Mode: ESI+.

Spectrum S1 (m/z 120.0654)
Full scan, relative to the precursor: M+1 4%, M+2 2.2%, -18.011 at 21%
74.0599=1000[C3H8NO+ (CH2O2 lost)]  56.0494=868[C3H6N+ (CH2O2 + H2O lost)]
103.0541=714  102.0547=234[C4H8NO2+ (H2O lost)]
93.0696=118  57.0333=87[C3H5O+ (CH5NO2 lost)]
91.0544=73  84.0443=66[C4H6NO+ (2 H2O lost)]
77.0383=37  105.0444=23
42.0337=20  46.0286=17
95.0493=15  67.0351=12
78.9607=12  91.0474=11
91.0608=11
Result: Tentatively threonine, CC(O)C(N)C(=O)O (C4H9NO3, [M+H]+). Class: Carboxylic acids and derivatives. RT = 9.6 min CE 50.
Structure candidates for C4H9NO3 [M+H]+, most likely first: threonine, CC(O)C(N)C(=O)O, p=58%; O=C(O)CNCCO, p=7%; other, p=35%

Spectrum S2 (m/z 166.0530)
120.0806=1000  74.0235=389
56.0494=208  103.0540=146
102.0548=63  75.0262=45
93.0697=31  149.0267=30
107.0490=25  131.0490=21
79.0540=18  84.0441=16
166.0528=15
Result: Likely Methionine sulfoxide, C[S+]([O-])CCC(N)C(=O)O (C5H11NO3S, [M+H]+). Some main peaks are unassigned, so the spectrum may be mixed. The spectrum may be mixed. RT = 9.6 min CE 50.

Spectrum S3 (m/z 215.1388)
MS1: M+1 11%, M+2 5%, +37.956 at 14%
70.0650=1000[C4H8N+]  72.0807=34
215.1387=27[precursor]  116.0704=25
86.0962=10
Result: [M+H]+ of C10H18N2O3; a weak lead is H-Pro-Val-OH, CC(C)C(NC(=O)C1CCCN1)C(=O)O or something close to it. Class: Carboxylic acids and derivatives. RT = 9.6 min CE 50.
Structure candidates for C10H18N2O3 [M+H]+, most likely first: H-Pro-Val-OH, CC(C)C(NC(=O)C1CCCN1)C(=O)O, p=39%; other, p=61%

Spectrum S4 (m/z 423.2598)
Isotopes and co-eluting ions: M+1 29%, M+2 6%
136.0755=1000[C8H10NO+]  84.0806=594[C5H10N+]
86.0963=394[C5H12N+]  147.1125=240[C6H15N2O2+]
130.0862=231[C6H12NO2+]  129.1023=188[C6H13N2O+]
249.1597=173[C14H21N2O2+]  91.0539=109[C7H7+]
119.0492=106[C8H7O+]  260.1963=85[C12H26N3O3+]
70.0651=54[C4H8N+]  110.0713=51[C5H8N3+]
156.0775=45[C6H10N3O2+]  127.0871=32
105.1450=26  265.2939=22
365.3619=22
Result: [M+H]+ of C21H34N4O5; a weak lead is tyrosylisoleucyllysine, CCC(C)C(NC(=O)C(N)Cc1ccc(O)cc1)C(=O)NC(CCCCN)C(=O)O or something close to it. Class: Polypeptides. RT = 9.7 min CE 50.
Structure candidates for C21H34N4O5 [M+H]+, most likely first: tyrosylleucyllysine, CC(C)CC(NC(=O)C(N)Cc1ccc(O)cc1)C(=O)NC(CCCCN)C(=O)O, p=18%; tyrosylisoleucyllysine, CCC(C)C(NC(=O)C(N)Cc1ccc(O)cc1)C(=O)NC(CCCCN)C(=O)O, p=4%; other, p=78%

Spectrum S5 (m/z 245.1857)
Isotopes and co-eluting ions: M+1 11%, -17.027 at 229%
86.0963=1000[C5H12N+]  70.0650=657[C4H8N+]
71.0684=126  84.0807=81[C5H10N+]
85.0842=70  69.0698=67[C5H9+]
181.0970=52  58.0651=31
53.9275=19
Result: [M+H]+ of C12H24N2O3; a weak lead is H-Leu-Ile-OH, CCC(C)C(NC(=O)C(N)CC(C)C)C(=O)O or something close to it. Class: Carboxylic acids and derivatives. RT = 9.7 min CE 50.

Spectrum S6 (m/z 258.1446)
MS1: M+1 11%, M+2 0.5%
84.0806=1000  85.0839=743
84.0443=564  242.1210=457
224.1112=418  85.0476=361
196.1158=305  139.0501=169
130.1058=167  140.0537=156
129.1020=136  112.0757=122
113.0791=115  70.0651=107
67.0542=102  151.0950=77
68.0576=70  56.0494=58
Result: Ion formula probably C11H20N3O4+. Possibly formed in the source. Some main peaks are unassigned, so the spectrum may be mixed. RT = 9.7 min CE 50.

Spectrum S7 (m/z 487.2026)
86.0599=1000[C4H8NO+]  86.0961=271[C5H12N+]
318.1296=266[C12H20N3O7+]  171.0767=192[C7H11N2O3+]
143.0816=182[C6H11N2O2+]  70.0651=158[C4H8N+]
84.0808=139[C5H10N+]  68.0493=133[C4H6N+]
84.0444=112[C4H6NO+]  205.0810=92[C7H13N2O5+]
143.1180=86[C7H15N2O+]  129.1030=65[C6H13N2O+]
148.0616=60  102.0552=58[C4H8NO2+]
89.1138=43  57.9578=43
52.9725=42  66.0904=41
Result: C20H31N4O10+; most likely C20H30N4O10 as [M+H]+. No structure assigned. RT = 9.7 min CE 50.

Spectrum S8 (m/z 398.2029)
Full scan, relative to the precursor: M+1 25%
110.0711=1000[C5H8N3+]  70.0650=657[C4H8N+]
223.1553=204[C11H19N4O+]  178.1337=186[C10H16N3+]
83.0604=99[C4H7N2+]  86.0964=94[C5H12N+]
127.0868=92[C6H11N2O+]  244.1287=76[C10H18N3O4+]
147.0774=56  179.9865=47
94.9126=45
Result: [M+H]+ of C17H27N5O6; a weak lead is CC(C)CC(NC(=O)C(N)Cc1cnc[nH]1)C(=O)NC(CCC(=O)O)C(=O)O or something close to it. Class: Polypeptides. RT = 9.7 min CE 50.

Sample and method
Source: Escherichia coli
Instrument: Thermo Orbitrap Exploris 240
Time: 0 h
Material: culture supernatant
Treatment: untreated growth control
Strain: clinical isolate
Project: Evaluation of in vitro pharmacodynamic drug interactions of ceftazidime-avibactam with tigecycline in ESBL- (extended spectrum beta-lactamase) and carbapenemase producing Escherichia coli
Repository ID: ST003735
